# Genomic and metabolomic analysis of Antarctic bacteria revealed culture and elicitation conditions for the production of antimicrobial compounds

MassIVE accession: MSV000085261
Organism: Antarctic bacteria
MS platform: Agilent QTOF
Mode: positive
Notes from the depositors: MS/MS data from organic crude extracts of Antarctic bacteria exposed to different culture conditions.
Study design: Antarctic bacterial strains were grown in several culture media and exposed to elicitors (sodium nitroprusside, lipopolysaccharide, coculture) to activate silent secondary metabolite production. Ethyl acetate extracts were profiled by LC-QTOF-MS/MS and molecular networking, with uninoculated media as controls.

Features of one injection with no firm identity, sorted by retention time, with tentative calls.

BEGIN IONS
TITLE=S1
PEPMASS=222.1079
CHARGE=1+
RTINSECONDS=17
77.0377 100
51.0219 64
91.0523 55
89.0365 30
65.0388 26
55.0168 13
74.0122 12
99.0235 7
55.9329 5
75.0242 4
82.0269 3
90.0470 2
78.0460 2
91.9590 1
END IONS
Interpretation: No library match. No confident formula. Low-mass fragments fit 65.0388 C5H5+, 55.0168 C3H3O+.

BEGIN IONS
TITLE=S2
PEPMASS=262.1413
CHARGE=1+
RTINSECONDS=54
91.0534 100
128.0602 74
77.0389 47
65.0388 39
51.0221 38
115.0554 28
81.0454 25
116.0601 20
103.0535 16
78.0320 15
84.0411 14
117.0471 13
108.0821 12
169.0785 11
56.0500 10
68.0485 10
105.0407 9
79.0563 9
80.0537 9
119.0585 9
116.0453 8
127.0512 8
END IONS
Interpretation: Ion formula probably C15H20NO3+.
Annotated peaks: 115.0554: C9H7+ (loss of C6H13NO3); 103.0535: C8H7+ (loss of C7H13NO3); 91.0534: C7H7+ (loss of C8H13NO3); 78.0320: C5H4N+ (loss of C10H16O3); 77.0389: C6H5+ (loss of C9H15NO3); 68.0485: C4H6N+ (loss of C11H14O3); 65.0388: C5H5+ (loss of C10H15NO3); 56.0500: C3H6N+; 51.0221: C4H3+

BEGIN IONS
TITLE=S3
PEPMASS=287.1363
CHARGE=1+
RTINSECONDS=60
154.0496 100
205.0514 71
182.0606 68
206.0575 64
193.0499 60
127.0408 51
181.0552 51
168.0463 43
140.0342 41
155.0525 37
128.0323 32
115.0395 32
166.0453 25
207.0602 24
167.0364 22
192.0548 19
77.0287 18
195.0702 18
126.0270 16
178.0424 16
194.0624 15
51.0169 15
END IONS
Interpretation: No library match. Ranked ion formulas (unconfirmed): C16H19N2O3+ (score 0.21, explains 66%).

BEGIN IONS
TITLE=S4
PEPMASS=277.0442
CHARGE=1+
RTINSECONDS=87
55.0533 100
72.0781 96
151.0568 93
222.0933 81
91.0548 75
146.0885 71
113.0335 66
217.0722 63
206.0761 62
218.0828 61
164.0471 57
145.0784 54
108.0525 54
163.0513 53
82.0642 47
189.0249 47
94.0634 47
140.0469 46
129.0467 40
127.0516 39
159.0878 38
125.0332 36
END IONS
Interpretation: Ion formula probably C15H10NaO4+. Another ion of the same compound would help confirm this. Much of the strong signal is not assigned to this ion.

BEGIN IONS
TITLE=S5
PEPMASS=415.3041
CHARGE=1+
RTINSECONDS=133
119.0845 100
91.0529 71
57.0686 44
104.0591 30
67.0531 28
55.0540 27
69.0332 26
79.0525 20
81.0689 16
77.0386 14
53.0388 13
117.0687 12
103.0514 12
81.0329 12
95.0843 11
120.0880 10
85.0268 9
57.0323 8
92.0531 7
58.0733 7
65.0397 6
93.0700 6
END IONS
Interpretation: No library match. No confident formula. Low-mass fragments fit 93.0700 C7H9+, 77.0386 C6H5+, 65.0397 C5H5+, 57.0686 C4H9+, 57.0323 C3H5O+, 55.0540 C4H7+, 53.0388 C4H5+.
